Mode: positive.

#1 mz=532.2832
strong (>30%): 143.0809 [C6H11N2O2+] 159.0912 [C10H11N2+] 204.1329 390.2107 [C14H28N7O6+ loss of C11H10]
medium (5-30%): 110.0735 129.1013 [C6H13N2O+] 130.0870 [C6H12NO2+] 147.1109 160.0935 185.0889 186.1244 [C8H16N3O2+] 187.0884 191.0871 201.0847 [C6H11N5O3+•] 205.1335 213.0845 [C7H11N5O3+•] 215.1376 217.0802 [C6H11N5O4+•] 227.0864 [C18H11+] 258.1393 [C6H20N5O6+] 345.1905 532.2883 [C25H38N7O6+ (precursor)]
Annotation: Tentatively CC(N)C(=O)NC(C)C(=O)NC(Cc1c[nH]c2ccccc12)C(=O)NCC(=O)NC(CCCCN)C(=O)O or a related isomer (C25H37N7O6, [M+H]+). Estimated probability 0.65. Observed at 148 s.
Ranked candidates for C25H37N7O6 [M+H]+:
- CC(N)C(=O)NC(C)C(=O)NC(Cc1c[nH]c2ccccc12)C(=O)NCC(=O)NC(CCCCN)C(=O)O: 0.65
- none of these: 0.35

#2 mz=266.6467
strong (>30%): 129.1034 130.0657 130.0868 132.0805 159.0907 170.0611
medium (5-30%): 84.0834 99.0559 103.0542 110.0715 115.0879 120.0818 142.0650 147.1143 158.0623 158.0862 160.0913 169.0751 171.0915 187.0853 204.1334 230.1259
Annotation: Not annotated. Observed at 147 s.

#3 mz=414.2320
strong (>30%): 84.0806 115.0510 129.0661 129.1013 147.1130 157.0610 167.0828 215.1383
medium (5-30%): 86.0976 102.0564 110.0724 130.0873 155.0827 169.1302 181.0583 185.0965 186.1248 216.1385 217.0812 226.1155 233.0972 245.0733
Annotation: Small ions: 84.0806 C5H10N+. Observed at 149 s.

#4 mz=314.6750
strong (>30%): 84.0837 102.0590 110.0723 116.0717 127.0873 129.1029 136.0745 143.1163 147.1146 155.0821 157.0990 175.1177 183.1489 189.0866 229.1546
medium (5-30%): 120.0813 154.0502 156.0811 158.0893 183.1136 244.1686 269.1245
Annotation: Not annotated. Observed at 147 s.

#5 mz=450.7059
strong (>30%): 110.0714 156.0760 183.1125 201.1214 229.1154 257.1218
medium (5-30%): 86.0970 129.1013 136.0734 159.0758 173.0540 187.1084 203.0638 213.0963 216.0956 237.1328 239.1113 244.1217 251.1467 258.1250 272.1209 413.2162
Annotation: Small ions: 159.0758 C6H11N2O3+, 156.0760 C6H10N3O2+, 86.0970 C5H12N+. Observed at 148 s.

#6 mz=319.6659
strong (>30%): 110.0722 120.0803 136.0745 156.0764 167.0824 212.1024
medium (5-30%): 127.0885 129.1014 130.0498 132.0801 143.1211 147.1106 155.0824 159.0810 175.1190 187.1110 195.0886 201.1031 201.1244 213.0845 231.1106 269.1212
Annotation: Not annotated. Observed at 149 s.

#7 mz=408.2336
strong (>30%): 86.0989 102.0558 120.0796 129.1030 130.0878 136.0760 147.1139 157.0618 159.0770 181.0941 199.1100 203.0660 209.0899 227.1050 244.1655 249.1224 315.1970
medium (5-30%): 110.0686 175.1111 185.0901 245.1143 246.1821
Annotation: Precursor loses C6H10O5 to 246.1821. Small ions: 136.0760 C8H10NO+, 129.1030 C6H13N2O+, 102.0558 C4H8NO2+. Observed at 149 s.

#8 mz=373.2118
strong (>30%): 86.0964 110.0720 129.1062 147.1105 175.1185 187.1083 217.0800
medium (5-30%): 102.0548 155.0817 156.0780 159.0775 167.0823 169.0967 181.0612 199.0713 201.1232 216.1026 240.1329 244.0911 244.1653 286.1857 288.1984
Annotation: The ion at 187.1083 would be the monomer if this is a proton-bound dimer. Small ions: 102.0548 C4H8NO2+, 86.0964 C5H12N+. Observed at 147 s.

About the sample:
Organism: Mus musculus
MS platform: maXis 4G
Study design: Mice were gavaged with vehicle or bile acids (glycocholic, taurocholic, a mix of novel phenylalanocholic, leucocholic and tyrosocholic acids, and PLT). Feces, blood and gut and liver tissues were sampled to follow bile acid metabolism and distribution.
Treatment: glycocholic acid gavage
Material: ileum
Extract: methanol-water (7:3)
Data set: Bile acids gavage experiment
Repository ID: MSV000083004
